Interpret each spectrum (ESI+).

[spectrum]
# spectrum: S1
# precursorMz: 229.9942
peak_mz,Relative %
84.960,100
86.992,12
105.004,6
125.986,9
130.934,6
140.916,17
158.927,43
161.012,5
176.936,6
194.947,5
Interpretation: Likely inorganic or metal-containing ion. Retention time: 11 s.

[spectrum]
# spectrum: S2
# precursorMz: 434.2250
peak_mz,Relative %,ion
86.060,35,C4H8NO+
140.046,44,C5H6N3O2+
147.077,100,C5H11N2O3+
159.076,63,C6H11N2O3+
161.092,30,C6H13N2O3+
169.096,31,C6H11N5O+•
173.092,48,C7H13N2O3+
231.135,45,C10H19N2O4+
248.125,34,C9H18N3O5+ loss of C8H14N2O3
299.137,34,
Interpretation: Ion C17H32N5O8+, likely [M+H]+ of C17H31N5O8; structure open. Retention time: 42 s.

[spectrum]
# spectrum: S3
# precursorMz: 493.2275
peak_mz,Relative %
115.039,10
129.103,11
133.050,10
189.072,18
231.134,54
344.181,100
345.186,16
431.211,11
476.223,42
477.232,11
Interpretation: Low-mass fragments fit 133.050 C5H9O4+, 129.103 C6H13N2O+, 115.039 C5H7O3+. Retention time: 53 s.

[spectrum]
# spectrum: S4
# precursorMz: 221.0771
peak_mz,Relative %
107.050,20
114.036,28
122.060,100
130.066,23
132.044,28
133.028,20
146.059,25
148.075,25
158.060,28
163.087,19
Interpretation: Unassigned. Retention time: 54 s.

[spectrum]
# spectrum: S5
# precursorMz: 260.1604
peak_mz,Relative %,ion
83.062,15,
84.045,100,C4H6NO+ loss of C7H16N2O3
86.097,34,C5H12N+ loss of C6H10N2O4
101.072,22,C4H9N2O+ loss of C7H13NO3
107.050,12,C7H7O+ loss of C4H15N3O3
120.081,10,C8H10N+ loss of C3H12N2O4
132.103,28,C6H14NO2+ loss of C5H8N2O2
196.143,15,
197.128,27,C10H17N2O2+ loss of CH5NO2
242.152,23,
Interpretation: Tentatively Gln-Leu, CC(C)CC(NC(=O)C(N)CCC(N)=O)C(=O)O or a related isomer (C11H21N3O4, [M+H]+). Class: Carboxylic acids and derivatives. Retention time: 58 s.
Candidates for C11H21N3O4 [M+H]+, with the chance of each: Gln-Leu, CC(C)CC(NC(=O)C(N)CCC(N)=O)C(=O)O, p=0.52; Gln-Ile, CCC(C)C(NC(=O)C(N)CCC(N)=O)C(=O)O, p=0.05; not listed, p=0.43

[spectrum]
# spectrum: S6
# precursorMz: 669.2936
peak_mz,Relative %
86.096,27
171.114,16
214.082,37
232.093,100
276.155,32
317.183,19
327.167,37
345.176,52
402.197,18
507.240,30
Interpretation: Low-mass fragments fit 171.114 C8H15N2O2+, 86.096 C5H12N+. Often a marker: 86.096 (leucine or isoleucine immonium); isomers are possible. Retention time: 65 s.

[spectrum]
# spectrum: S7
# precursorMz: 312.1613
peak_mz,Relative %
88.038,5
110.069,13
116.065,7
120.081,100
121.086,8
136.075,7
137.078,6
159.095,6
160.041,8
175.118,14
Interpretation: Low-mass fragments fit 136.075 C8H10NO+, 120.081 C8H10N+. Often a marker: 120.081 (phenylalanine immonium); isomers are possible. Retention time: 81 s.

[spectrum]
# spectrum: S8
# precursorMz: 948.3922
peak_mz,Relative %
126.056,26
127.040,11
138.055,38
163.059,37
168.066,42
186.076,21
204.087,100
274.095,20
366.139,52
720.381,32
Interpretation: Low-mass fragments fit 168.066 C8H10NO3+, 126.056 C6H8NO2+. Retention time: 162 s.

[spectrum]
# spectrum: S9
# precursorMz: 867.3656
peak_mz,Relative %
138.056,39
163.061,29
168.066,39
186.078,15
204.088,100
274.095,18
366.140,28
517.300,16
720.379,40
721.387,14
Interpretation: Low-mass fragments fit 168.066 C8H10NO3+. Retention time: 162 s.

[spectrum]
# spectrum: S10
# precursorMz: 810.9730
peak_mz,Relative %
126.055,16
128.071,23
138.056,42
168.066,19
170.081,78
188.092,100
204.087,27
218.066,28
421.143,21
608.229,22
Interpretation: Low-mass fragments fit 170.081 C8H12NO3+, 168.066 C8H10NO3+, 138.056 C7H8NO2+, 128.071 C6H10NO2+, 126.055 C6H8NO2+. Retention time: 163 s.

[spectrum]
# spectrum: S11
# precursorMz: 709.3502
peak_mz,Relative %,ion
171.077,29,C7H11N2O3+
268.129,17,C12H18N3O4+
272.160,10,C12H22N3O4+
438.201,14,
442.230,28,
539.283,100,C24H39N6O8+ loss of C7H10N2O3
540.288,36,
596.302,8,
634.320,8,C29H44N7O9+ loss of C2H5NO2
709.353,88,precursor
Interpretation: Ion formula probably C31H49N8O11+. Retention time: 165 s.

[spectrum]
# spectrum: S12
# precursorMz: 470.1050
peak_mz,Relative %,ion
70.066,20,
86.097,24,C5H12N+
114.038,30,C5H8NS+
136.076,39,C8H10NO+
160.043,100,C6H10NO2S+
166.062,23,C7H8N3O2+
187.109,51,C8H15N2O3+
189.067,33,C10H9N2O2+
467.190,96,
468.191,43,
Interpretation: Ion formula probably C19H24N3O7S2+. Retention time: 166 s.
Candidates for C19H23N3O7S2 [M+H]+, with the chance of each: CCC1C(=O)N2C(C(=O)O)=C(SCC(=O)NC3C(=O)N4C3SC(C)(C)C4C(=O)O)CC12, p=0.23; not listed, p=0.77

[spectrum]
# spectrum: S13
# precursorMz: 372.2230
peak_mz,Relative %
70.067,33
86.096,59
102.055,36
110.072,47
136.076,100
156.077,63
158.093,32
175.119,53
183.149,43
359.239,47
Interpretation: Low-mass fragments fit 158.093 C6H12N3O2+, 156.077 C6H10N3O2+, 136.076 C8H10NO+, 110.072 C5H8N3+, 102.055 C4H8NO2+, 86.096 C5H12N+. Often a marker: 136.076 (tyrosine immonium), 110.072 (histidine immonium), 86.096 (leucine or isoleucine immonium); isomers are possible. Retention time: 175 s.

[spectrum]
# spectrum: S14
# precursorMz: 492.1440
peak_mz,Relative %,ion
120.080,12,C8H10N+
135.055,12,C7H7N2O+
150.093,21,
151.099,9,
182.064,61,C9H12NOS+
283.133,12,
316.113,100,C16H18N3O2S+ loss of C6H8O6
317.115,23,
318.110,6,
492.143,23,precursor
Interpretation: Ion formula probably C22H26N3O8S+. Retention time: 177 s.
Candidates for C22H25N3O8S [M+H]+, with the chance of each: COc1c(C)cnc(CSc2nc3ccc(OC4OC(C(=O)O)C(O)C(O)C4O)cc3[nH]2)c1C (in silico), p=0.17; not listed, p=0.83

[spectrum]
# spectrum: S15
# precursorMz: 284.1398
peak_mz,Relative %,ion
85.029,9,C4H5O2+ loss of C12H13N3
110.071,8,C5H8N3+ loss of C11H10O2
120.081,26,C8H10N+ loss of C8H8N2O2
148.065,7,
150.091,10,C9H12NO+ loss of C7H6N2O
252.114,23,C15H14N3O+ loss of CH4O
254.095,20,
268.109,15,C15H14N3O2+ loss of CH4
269.117,47,C15H15N3O2+•
284.140,100,precursor
Interpretation: Ion C16H18N3O2+, likely [M+H]+ of C16H17N3O2; structure open. Retention time: 182 s.
Candidates for C16H17N3O2 [M+H]+, with the chance of each: COc1c(C)cnc(Cc2nc3ccc(O)cc3[nH]2)c1C (in silico), p=0.20; COc1ccc2nc(Cc3[nH]cc(C)c(=O)c3C)[nH]c2c1, p=0.06; not listed, p=0.74

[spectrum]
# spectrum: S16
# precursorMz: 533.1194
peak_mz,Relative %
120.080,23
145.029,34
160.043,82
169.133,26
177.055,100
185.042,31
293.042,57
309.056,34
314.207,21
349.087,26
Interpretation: Low-mass fragments fit 169.133 C9H17N2O+, 120.080 C8H10N+. Often a marker: 120.080 (phenylalanine immonium); isomers are possible. Retention time: 202 s.

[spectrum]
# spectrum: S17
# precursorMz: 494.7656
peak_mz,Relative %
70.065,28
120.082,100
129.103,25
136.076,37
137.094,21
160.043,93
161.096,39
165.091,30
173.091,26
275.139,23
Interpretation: Low-mass fragments fit 165.091 C10H13O2+, 136.076 C8H10NO+, 70.065 C4H8N+. Often a marker: 136.076 (tyrosine immonium), 70.065 (proline immonium); isomers are possible. Retention time: 210 s.

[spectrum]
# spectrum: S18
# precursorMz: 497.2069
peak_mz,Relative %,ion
70.065,25,C4H8N+
120.081,29,C8H10N+
134.059,18,C8H8NO+
141.102,30,C7H13N2O+
160.043,100,C6H10NO2S+
187.108,22,C8H15N2O3+
215.140,22,C10H19N2O3+
227.105,22,C13H13N3O+•
275.142,30,C12H23N2O3S+
349.087,24,C19H15N3O2S+•
Interpretation: Ion formula probably C22H33N4O7S+. This scan alone may not settle the call. Retention time: 215 s.

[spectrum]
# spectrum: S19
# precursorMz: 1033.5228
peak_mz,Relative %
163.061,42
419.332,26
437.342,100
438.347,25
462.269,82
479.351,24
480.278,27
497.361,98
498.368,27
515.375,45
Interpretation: Ion C50H81O22+, likely [M+H]+ of C50H80O22; structure open. Retention time: 286 s.

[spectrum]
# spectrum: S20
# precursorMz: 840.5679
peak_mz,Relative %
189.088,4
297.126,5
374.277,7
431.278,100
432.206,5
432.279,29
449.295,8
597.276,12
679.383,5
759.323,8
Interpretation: The ion is C48H80NaO10+. What was isolated is the M+1 isotope of that ion. Retention time: 327 s.

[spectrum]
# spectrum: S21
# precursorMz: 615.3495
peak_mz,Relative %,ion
199.018,5,
217.030,7,
421.302,4,
439.319,100,C27H44NaO3+ loss of C6H8O6
440.321,26,
441.328,8,
457.329,29,C27H46NaO4+ loss of C6H6O5
458.331,11,
576.267,10,
615.351,6,precursor
Interpretation: Ion C33H52NaO9+, likely [M+Na]+ of C33H52O9; structure open. Retention time: 367 s.
Candidates for C33H52O9 [M+Na]+, with the chance of each: C=C1CCC(O)CC1=CC=C1CCCC2(C)C1CCC2C(C)CCC(OC1OC(C(=O)O)C(O)C(O)C1O)C(C)(C)O, p=0.18; not listed, p=0.82

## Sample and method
Organism or sample type: Acinonyx jubatus
Instrument: maXis
Treatment: original diet (Special Beef)
Material: feces
Health: healthy
Method: C18 positive ESI maXis
Data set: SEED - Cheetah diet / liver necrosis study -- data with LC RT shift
